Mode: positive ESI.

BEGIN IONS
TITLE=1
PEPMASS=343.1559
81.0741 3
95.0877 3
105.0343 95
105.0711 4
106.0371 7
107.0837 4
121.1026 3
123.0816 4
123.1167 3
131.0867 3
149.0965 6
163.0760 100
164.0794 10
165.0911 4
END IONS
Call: Assigned ions: 163.0760 C10H11O2+, 105.0343 C7H5O+. [M+H]+ of C20H22O5; best candidate, uncertain: Di(propylene glycol) dibenzoate, CC(COCC(C)OC(=O)c1ccccc1)OC(=O)c1ccccc1. Likely class: Benzene and substituted derivatives. (p = 0.59). RT 260 s.
Chance of each structure for C20H22O5 [M+H]+: Di(propylene glycol) dibenzoate, CC(COCC(C)OC(=O)c1ccccc1)OC(=O)c1ccccc1 (0.59); 2-(2-benzoyloxypropoxy)propyl benzoate, CC(COC(=O)c1ccccc1)OCC(C)OC(=O)c1ccccc1 (0.11); 3-(3-benzoyloxypropoxy)propyl benzoate, O=C(OCCCOCCCOC(=O)c1ccccc1)c1ccccc1 (0.10); 2-(1-benzoyloxypropan-2-yloxy)propyl benzoate, CC(COC(=O)c1ccccc1)OC(C)COC(=O)c1ccccc1 (0.09); not listed (0.11)

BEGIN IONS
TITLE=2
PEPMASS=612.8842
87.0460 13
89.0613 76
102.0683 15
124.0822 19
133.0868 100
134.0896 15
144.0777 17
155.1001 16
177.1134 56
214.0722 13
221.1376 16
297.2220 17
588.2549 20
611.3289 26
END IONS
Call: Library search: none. Formula: undetermined. Low-mass fragments fit 89.0613 C4H9O2+, 87.0460 C4H7O2+. RT 247 s.

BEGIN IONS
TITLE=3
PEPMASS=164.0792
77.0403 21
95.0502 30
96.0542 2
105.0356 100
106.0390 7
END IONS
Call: Ion formula C10H11O2+; adduct and structure open. The selected precursor is its M+1 isotope peak. (p = 0.97). RT 272 s.

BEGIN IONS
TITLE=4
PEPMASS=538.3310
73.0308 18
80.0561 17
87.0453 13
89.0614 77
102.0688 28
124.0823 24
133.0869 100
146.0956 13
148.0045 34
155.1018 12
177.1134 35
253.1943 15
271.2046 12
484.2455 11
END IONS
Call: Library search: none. Formula: undetermined. Low-mass fragments fit 89.0614 C4H9O2+, 87.0453 C4H7O2+. RT 240 s.

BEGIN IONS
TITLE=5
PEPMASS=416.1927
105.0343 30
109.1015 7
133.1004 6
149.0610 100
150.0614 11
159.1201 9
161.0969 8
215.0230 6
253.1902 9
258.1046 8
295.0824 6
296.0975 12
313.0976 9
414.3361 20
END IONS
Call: Peaks explained: 296.0975 C10H18NO9+, 161.0969 C11H13O+, 149.0610 C9H9O2+, 133.1004 C10H13+, 109.1015 C8H13+, 105.0343 C7H5O+. Ion formula probably C19H30NO9+. (p = 0.73). RT 271 s.
Chance of each structure for C19H26O9 [M+NH4]+: O=C(O)CCC(=O)OCCOCCOCCOCCOC(=O)c1ccccc1 (in silico) (0.20); not listed (0.80)

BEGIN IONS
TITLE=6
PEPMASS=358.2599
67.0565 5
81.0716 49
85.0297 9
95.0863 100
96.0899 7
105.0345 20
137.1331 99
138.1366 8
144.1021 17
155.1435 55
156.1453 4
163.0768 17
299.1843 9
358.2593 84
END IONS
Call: Main product ions: 163.0768 C10H11O2+, 155.1435 C10H19O+, 137.1331 C10H17+, 105.0345 C7H5O+, 95.0863 C7H11+, 81.0716 C6H9+. Likely formula C19H35NO5 ([M+H]+, ion C19H36NO5+). (p = 0.78). RT 282 s.

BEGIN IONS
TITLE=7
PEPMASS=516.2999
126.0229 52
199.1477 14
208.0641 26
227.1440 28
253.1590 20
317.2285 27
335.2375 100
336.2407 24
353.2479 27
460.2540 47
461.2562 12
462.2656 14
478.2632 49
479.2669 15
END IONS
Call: Fragment formulas: 227.1440 C16H19O+, 126.0229 C2H8NO3S+. Likely Taurocholic acid, CC(CCC(=O)NCCS(=O)(=O)O)C1CCC2C3C(O)CC4CC(O)CCC4(C)C3CC(O)C12C or a close isomer (C26H45NO7S, [M+H]+). Likely class: Steroids and steroid derivatives. (p = 0.82). RT 260 s.
Chance of each structure for C26H45NO7S [M+H]+: Taurocholic acid, CC(CCC(=O)NCCS(=O)(=O)O)C1CCC2C3C(O)CC4CC(O)CCC4(C)C3CC(O)C12C (0.06); CC(CCC(=O)NCCS(=O)(=O)O)C1CCC2C3(O)CCC4CC(O)CCC4(C)C3CC(O)C12C (0.06); CC(CCC(=O)O)C1CCC2C3C(O)CC4CC(O)CC(S(=O)(=O)CCN)C4(C)C3CC(O)C12C (0.06); not listed (0.82)

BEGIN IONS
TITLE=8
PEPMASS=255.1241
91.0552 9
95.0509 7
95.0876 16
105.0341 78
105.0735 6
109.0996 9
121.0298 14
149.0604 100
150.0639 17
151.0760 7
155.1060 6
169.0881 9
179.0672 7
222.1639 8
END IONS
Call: Assigned ions: 149.0604 C9H9O2+, 105.0341 C7H5O+, 95.0876 C7H11+. Likely 2-[2-(2-hydroxyethoxy)ethoxy]ethyl benzoate, O=C(OCCOCCOCCO)c1ccccc1 (C13H18O5, [M+H]+). Likely class: Benzene and substituted derivatives. (p = 0.76). RT 237 s.
Chance of each structure for C13H18O5 [M+H]+: 2-[2-(2-hydroxyethoxy)ethoxy]ethyl benzoate, O=C(OCCOCCOCCO)c1ccccc1 (0.76); not listed (0.24)

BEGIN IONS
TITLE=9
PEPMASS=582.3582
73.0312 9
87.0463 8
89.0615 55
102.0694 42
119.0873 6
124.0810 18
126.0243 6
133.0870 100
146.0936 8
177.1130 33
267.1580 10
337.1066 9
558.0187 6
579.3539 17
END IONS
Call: Ion formula probably C38H48NO4+. Another ion of the same compound would help confirm this. (p = 0.67). RT 245 s.

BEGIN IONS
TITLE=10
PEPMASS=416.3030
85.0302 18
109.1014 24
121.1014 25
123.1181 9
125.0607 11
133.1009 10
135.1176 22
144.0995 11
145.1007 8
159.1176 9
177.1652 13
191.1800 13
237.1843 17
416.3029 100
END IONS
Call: Peaks explained: 237.1843 C15H25O2+, 177.1652 C13H21+, 135.1176 C10H15+, 121.1014 C9H13+, 109.1014 C8H13+, 85.0302 C4H5O2+. Likely formula C22H41NO6 ([M+H]+, ion C22H42NO6+). (p = 0.77). RT 245 s.

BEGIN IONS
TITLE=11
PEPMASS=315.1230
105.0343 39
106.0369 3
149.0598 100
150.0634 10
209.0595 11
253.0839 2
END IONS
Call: Main product ions: 209.0595 C14H9O2+, 149.0598 C9H9O2+, 105.0343 C7H5O+. [M+H]+ of C18H18O5; best candidate, uncertain: Diethylene glycol dibenzoate, O=C(OCCOCCOC(=O)c1ccccc1)c1ccccc1. (p = 0.56). RT 294 s.
Chance of each structure for C18H18O5 [M+H]+: Diethylene glycol dibenzoate, O=C(OCCOCCOC(=O)c1ccccc1)c1ccccc1 (0.56); not listed (0.44)

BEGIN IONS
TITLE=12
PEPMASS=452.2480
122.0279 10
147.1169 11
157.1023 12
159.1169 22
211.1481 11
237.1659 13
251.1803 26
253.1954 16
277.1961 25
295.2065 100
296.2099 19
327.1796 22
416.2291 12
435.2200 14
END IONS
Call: Fragment formulas: 327.1796 C21H27OS+, 251.1803 C19H23+. Likely formula C24H37NO5S ([M+H]+, ion C24H38NO5S+). Likely class: Steroids and steroid derivatives. (p = 0.74). RT 270 s.

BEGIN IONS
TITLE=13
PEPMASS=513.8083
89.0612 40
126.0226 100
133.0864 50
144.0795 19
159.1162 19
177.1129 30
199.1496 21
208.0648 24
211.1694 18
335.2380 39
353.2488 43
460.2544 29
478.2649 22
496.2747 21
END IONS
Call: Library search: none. Formula: undetermined. Low-mass fragments fit 89.0612 C4H9O2+. RT 236 s.

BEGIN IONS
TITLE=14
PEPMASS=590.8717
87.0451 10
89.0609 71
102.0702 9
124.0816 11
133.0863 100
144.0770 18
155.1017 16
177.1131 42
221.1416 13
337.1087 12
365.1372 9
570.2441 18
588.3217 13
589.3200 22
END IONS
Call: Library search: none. Formula: undetermined. Low-mass fragments fit 89.0609 C4H9O2+, 87.0451 C4H7O2+. RT 245 s.

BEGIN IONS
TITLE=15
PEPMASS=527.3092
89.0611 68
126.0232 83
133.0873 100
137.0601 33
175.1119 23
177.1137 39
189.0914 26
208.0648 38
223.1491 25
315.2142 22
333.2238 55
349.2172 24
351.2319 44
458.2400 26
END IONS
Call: Ion formula probably C24H47O12+. A better scan would help confirm this. (p = 0.80). RT 238 s.
Chance of each structure for C24H46O12 [M+H]+: C#COCCOCCOCCOCCOCCOCCOCCOCCOCCOCCOCCO (0.07); C=C(C)C(=O)OCCOCCOCCOCCOCCOCCOCCOCCOCCOCCO (0.04); not listed (0.89)

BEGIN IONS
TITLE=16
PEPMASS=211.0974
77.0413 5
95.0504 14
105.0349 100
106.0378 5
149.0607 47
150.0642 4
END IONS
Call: Assigned ions: 149.0607 C9H9O2+, 105.0349 C7H5O+, 95.0504 C6H7O+. Likely 2-(2-Hydroxyethoxy)ethyl benzoate, O=C(OCCOCCO)c1ccccc1 (C11H14O4, [M+H]+). Likely class: Benzene and substituted derivatives. (p = 0.75). RT 244 s.
Chance of each structure for C11H14O4 [M+H]+: 2-(2-Hydroxyethoxy)ethyl benzoate, O=C(OCCOCCO)c1ccccc1 (0.75); not listed (0.25)

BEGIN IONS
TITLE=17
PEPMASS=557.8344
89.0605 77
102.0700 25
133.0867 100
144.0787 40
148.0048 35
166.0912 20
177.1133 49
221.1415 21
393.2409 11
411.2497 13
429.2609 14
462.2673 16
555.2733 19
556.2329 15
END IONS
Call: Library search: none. Formula: undetermined. Low-mass fragments fit 89.0605 C4H9O2+. RT 241 s.

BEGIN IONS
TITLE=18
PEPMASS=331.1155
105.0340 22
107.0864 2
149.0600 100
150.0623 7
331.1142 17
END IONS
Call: Likely formula C16H20O6 ([M+Na]+, ion C16H20NaO6+). (p = 0.83). RT 288 s.
Chance of each structure for C16H20O6 [M+Na]+: 2-[2-(2-prop-2-enoyloxyethoxy)ethoxy]ethyl benzoate, C=CC(=O)OCCOCCOCCOC(=O)c1ccccc1 (0.09); CCOC(=O)CC1(C2(c3ccccc3)OCCO2)OCCO1 (0.08); not listed (0.83)

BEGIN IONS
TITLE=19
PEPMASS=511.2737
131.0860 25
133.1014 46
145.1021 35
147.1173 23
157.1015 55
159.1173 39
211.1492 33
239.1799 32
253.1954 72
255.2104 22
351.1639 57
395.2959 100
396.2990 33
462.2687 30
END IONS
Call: Assigned ions: 395.2959 C24H43O2S+, 351.1639 C19H27O4S+, 253.1954 C19H25+, 157.1015 C12H13+. Likely formula C27H42O7S ([M+H]+, ion C27H43O7S+). Likely class: Steroids and steroid derivatives. (p = 0.75). RT 268 s.

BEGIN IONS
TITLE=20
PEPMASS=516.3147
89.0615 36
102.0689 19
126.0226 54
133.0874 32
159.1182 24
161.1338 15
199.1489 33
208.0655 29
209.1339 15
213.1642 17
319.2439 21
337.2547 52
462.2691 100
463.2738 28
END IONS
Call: Ion formula probably C26H46NO9+. A better scan would help confirm this. (p = 0.71). RT 238 s.

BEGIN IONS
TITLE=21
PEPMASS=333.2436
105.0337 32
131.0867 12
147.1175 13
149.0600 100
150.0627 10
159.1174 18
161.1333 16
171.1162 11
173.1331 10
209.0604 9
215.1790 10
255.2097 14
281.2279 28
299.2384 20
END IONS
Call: Peaks explained: 161.1333 C12H17+, 159.1174 C12H15+, 149.0600 C9H9O2+, 105.0337 C7H5O+. Ion formula probably C21H33O3+. (p = 0.86). RT 277 s.
Chance of each structure for C21H32O3 [M+H]+: Alfaxalone, CC(=O)C1CCC2C3CCC4CC(O)CCC4(C)C3C(=O)CC12C (0.11); 16alpha-hydroxypregnenolone, CC(=O)C1C(O)CC2C3CC=C4CC(O)CCC4(C)C3CCC21C (0.03); not listed (0.86)

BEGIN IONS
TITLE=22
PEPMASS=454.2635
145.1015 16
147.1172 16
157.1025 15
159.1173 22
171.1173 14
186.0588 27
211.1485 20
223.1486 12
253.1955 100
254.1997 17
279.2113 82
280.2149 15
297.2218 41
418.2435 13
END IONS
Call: Fragments: 297.2218 C21H29O+, 279.2113 C21H27+, 253.1955 C19H25+. Likely formula C24H39NO5S ([M+H]+, ion C24H40NO5S+). Likely class: Steroids and steroid derivatives. (p = 0.73). RT 276 s.

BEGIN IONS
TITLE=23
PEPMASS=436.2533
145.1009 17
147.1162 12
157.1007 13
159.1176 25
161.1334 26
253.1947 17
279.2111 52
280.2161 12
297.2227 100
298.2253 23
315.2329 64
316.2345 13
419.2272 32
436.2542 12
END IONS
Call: Assigned ions: 419.2272 C24H35O4S+, 279.2111 C21H27+, 253.1947 C19H25+, 161.1334 C12H17+, 159.1176 C12H15+, 145.1009 C11H13+. Ion formula probably C24H38NO4S+. (p = 0.80). RT 276 s.

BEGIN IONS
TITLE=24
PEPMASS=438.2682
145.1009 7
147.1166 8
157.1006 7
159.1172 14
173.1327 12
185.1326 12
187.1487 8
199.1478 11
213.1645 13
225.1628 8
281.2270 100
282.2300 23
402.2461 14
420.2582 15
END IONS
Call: Assigned ions: 420.2582 C24H38NO3S+, 402.2461 C24H36NO2S+, 281.2270 C21H29+, 159.1172 C12H15+. Likely formula C24H39NO4S ([M+H]+, ion C24H40NO4S+). Likely class: Steroids and steroid derivatives. (p = 0.86). RT 281 s.

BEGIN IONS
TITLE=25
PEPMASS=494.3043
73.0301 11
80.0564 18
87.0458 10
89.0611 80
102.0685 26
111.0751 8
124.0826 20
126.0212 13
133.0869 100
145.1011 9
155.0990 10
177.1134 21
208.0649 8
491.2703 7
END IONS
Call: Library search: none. Formula: undetermined. Low-mass fragments fit 89.0611 C4H9O2+, 87.0458 C4H7O2+, 73.0301 C3H5O2+. RT 235 s.

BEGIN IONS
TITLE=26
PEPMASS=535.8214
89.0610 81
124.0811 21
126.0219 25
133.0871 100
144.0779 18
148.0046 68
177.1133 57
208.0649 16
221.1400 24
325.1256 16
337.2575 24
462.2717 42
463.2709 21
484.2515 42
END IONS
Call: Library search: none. Formula: undetermined. Low-mass fragments fit 89.0610 C4H9O2+. RT 239 s.

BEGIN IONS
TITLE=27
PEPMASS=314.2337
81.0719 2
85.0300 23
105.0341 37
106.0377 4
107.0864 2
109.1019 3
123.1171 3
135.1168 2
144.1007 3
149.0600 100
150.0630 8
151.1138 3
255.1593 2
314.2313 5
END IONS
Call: Ion formula probably C17H32NO4+. A better scan would help confirm this. (p = 0.90). RT 282 s.

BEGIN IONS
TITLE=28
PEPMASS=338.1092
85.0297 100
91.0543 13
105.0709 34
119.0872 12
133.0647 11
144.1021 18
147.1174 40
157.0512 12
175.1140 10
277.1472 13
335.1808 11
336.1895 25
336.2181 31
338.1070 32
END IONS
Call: [M+Na]+ of C18H18O5; best candidate, uncertain: Diethylene glycol dibenzoate, O=C(OCCOCCOC(=O)c1ccccc1)c1ccccc1. The selected precursor is its M+1 isotope peak. (p = 0.69). RT 259 s.

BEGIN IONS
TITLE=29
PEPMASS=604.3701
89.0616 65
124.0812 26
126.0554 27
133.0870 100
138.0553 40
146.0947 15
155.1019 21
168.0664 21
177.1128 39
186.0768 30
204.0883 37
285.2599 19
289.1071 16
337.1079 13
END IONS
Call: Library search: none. Formula: undetermined. Low-mass fragments fit 89.0616 C4H9O2+. RT 247 s.

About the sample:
Organism or sample type: Homo sapiens
Mass spectrometer: maXis
Preparation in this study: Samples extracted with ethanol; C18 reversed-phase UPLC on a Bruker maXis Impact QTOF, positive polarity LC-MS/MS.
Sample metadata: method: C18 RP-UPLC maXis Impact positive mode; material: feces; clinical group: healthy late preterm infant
